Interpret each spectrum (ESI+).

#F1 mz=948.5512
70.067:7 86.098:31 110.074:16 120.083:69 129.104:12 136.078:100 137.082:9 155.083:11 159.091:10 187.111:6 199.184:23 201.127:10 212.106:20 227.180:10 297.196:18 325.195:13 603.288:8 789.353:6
Low-mass fragments fit 86.098 C5H12N+, 70.067 C4H8N+. Commonly read as 86.098 (leucine or isoleucine immonium), though other structures fit. No confident formula. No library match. It comes off at 4.9 min.

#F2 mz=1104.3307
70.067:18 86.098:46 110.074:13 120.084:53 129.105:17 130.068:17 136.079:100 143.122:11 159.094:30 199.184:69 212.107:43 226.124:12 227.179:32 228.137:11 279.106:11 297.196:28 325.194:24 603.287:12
Low-mass fragments fit 86.098 C5H12N+, 70.067 C4H8N+. Commonly read as 86.098 (leucine or isoleucine immonium), 70.067 (proline immonium), though other structures fit. No confident formula. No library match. It comes off at 5.0 min.

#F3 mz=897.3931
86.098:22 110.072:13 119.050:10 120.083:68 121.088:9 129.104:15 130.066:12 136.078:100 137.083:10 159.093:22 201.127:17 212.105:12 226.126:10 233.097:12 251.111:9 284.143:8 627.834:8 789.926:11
Low-mass fragments fit 129.104 C6H13N2O+, 86.098 C5H12N+. Commonly read as 86.098 (leucine or isoleucine immonium), though other structures fit. No confident formula. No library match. It comes off at 5.1 min.

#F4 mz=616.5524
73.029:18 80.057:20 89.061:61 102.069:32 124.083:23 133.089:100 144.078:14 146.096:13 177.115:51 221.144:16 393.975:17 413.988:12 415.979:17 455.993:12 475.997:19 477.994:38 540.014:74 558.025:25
Low-mass fragments fit 89.061 C4H9O2+, 73.029 C3H5O2+. Commonly read as 89.061 (polyethylene glycol unit), though other structures fit. No confident formula. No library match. It comes off at 5.1 min.

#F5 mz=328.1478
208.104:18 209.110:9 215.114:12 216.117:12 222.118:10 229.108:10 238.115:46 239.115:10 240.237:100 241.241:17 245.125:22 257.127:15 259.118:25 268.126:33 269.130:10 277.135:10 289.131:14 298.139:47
Mass differences fit CH2O to 298.139, C2H4O2 to 268.126. No confident formula. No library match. It comes off at 5.3 min.

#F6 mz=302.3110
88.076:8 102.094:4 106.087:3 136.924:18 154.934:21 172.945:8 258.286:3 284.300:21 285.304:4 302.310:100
Mass differences fit H2O to 284.300. Low-mass fragments fit 88.076 C4H10NO+. No confident formula. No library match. It comes off at 6.0 min.

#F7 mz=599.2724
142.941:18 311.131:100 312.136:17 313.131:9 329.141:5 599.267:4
Formula candidates: C28H48NaO8S2+ 0.21. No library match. It comes off at 6.0 min.

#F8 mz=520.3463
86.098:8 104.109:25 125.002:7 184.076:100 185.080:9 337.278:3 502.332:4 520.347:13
Fragments: 184.076 C12H10NO+, 125.002 C2H6O4P+, 104.109 C5H14NO+, 86.098 C5H12N+. Ion C26H51NO7P+, likely [M+H]+ of C26H50NO7P; structure open. It comes off at 6.4 min.

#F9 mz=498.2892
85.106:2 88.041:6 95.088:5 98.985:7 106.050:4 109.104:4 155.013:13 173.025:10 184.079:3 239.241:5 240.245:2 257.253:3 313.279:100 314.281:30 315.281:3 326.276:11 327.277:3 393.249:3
Ion formula C22H45NO9P+; adduct and structure open. It comes off at 6.4 min.

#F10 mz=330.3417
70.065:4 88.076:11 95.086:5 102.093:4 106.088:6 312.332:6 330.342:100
Mass differences fit H2O to 312.332. Assigned ions: 106.088 C4H12NO2+, 102.093 C5H12NO+, 95.086 C7H11+, 88.076 C4H10NO+, 70.065 C4H8N+. Ion formula probably C20H44NO2+. It comes off at 6.5 min.
Possible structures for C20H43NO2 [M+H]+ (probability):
2-[hexadecyl(2-hydroxyethyl)amino]ethanol, CCCCCCCCCCCCCCCCN(CCO)CCO (0.18)
other (0.82)

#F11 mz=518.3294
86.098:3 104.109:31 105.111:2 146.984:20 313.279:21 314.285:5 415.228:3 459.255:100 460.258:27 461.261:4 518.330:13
Mass differences fit C3H9N to 459.255. Peaks explained: 146.984 C4H4O4P+, 104.109 C5H14NO+. Ion formula C24H50NNaO7P+; adduct and structure open. It comes off at 6.6 min.

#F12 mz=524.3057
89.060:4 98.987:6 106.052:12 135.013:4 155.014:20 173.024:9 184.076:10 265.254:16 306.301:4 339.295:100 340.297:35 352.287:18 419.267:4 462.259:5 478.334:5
Assigned ions: 462.259 C22H41NO7P+, 352.287 C21H38NO3+, 265.254 C18H33O+, 89.060 C4H9O2+. A weak lead: LPS 18:1, C24H46NO9P, [M+H]+. It comes off at 6.6 min.

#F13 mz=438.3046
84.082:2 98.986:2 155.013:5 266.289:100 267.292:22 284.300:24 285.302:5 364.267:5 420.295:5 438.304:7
Ion formula C21H45NO6P+; adduct and structure open. Another ion of the same compound would help confirm this. It comes off at 6.7 min.

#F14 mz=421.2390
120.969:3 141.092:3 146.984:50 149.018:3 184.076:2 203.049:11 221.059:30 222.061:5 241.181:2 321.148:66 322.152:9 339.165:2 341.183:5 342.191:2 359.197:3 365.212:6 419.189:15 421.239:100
Ion C18H39NaO7P+, likely [M+Na]+ of C18H39O7P; structure open. Likely class: Organic phosphoric acids and derivatives. This scan alone may not settle the call. It comes off at 6.8 min.
Possible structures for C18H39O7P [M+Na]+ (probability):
Tri(butoxyethyl)phosphate, CCCCOCCOP(=O)(OCCOCCCC)OCCOCCCC (0.16)
other (0.84)

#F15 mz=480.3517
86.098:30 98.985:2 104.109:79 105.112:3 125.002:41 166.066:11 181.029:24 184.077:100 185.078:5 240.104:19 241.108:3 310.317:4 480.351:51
Ion C24H51NO6P+, likely [M+H]+ of C24H50NO6P; structure open. It comes off at 6.8 min.

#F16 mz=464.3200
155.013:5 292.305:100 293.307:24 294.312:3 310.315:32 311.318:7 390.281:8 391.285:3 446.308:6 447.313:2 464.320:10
Fragment formulas: 446.308 C23H45NO5P+, 390.281 C20H41NO4P+. Ion formula C23H47NO6P+; adduct and structure open. It comes off at 6.8 min.

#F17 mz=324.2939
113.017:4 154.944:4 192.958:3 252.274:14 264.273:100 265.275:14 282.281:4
Mass differences fit C2H4O2 to 264.273. Ion formula C20H38NO2+; adduct and structure open. This scan alone may not settle the call. Much of the strong signal is not assigned to this ion. It comes off at 7.1 min.

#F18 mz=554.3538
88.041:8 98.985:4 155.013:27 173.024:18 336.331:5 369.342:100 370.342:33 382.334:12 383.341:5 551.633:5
Fragments: 382.334 C23H44NO3+, 88.041 C3H6NO2+. Ion formula C26H53NO9P+; adduct and structure open. It comes off at 7.7 min.

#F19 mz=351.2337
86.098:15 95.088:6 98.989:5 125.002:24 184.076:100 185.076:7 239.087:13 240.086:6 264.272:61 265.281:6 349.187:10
Low-mass fragments fit 95.088 C7H11+, 86.098 C5H12N+. No confident formula. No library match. It comes off at 7.9 min.

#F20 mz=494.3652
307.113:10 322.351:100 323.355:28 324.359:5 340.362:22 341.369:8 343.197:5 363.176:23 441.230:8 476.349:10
Probably LPE O-20:1, C25H52NO6P, as [M+H]+. This scan alone may not settle the call. It comes off at 7.9 min.

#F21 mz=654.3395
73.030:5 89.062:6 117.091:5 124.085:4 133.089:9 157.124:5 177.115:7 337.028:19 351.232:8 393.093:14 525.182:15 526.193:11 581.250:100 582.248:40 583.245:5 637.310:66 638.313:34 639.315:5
Mass differences fit NH3 to 637.310. Low-mass fragments fit 89.062 C4H9O2+. Formula candidates: C35H48N3O9+ 0.23. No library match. It comes off at 8.2 min.

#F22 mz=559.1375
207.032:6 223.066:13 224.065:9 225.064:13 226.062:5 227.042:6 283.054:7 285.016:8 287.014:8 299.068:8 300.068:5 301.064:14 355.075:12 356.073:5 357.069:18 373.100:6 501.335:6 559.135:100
Likely siloxane background ion. This scan alone may not settle the call. It comes off at 8.4 min.

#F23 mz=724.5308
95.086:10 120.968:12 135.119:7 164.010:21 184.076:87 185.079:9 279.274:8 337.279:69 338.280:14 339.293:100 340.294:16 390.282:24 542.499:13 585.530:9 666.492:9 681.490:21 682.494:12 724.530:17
Ion formula probably C39H76NNaO7P+. Another ion of the same compound would help confirm this. It comes off at 8.4 min.

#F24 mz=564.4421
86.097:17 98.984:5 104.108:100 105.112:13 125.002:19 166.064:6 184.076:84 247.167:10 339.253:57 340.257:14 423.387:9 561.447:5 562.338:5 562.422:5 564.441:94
Peaks explained: 423.387 C27H51O3+, 125.002 C2H6O4P+, 104.108 C5H14NO+, 98.984 H4O4P+, 86.097 C5H12N+. A weak lead: LPC O-22:1, C30H62NO6P, [M+H]+. It comes off at 8.5 min.

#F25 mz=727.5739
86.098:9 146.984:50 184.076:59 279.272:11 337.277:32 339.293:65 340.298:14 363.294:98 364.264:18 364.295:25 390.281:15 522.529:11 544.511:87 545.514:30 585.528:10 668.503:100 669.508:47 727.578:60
Mass differences fit C3H9N to 668.503. Ion C39H81N2NaO6P+, likely [M+Na]+ of C39H81N2O6P; structure open. This scan alone may not settle the call. It comes off at 8.8 min.

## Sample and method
Source: Homo sapiens
Acquired on: maXis
Study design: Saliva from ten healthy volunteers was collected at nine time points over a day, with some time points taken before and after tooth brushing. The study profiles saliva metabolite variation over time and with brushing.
Extract: methanol
Time: time point 9
Method: Vials
Material: saliva
Treatment: after tooth brushing
Dataset: SEED - Saliva Metabolomics
Repository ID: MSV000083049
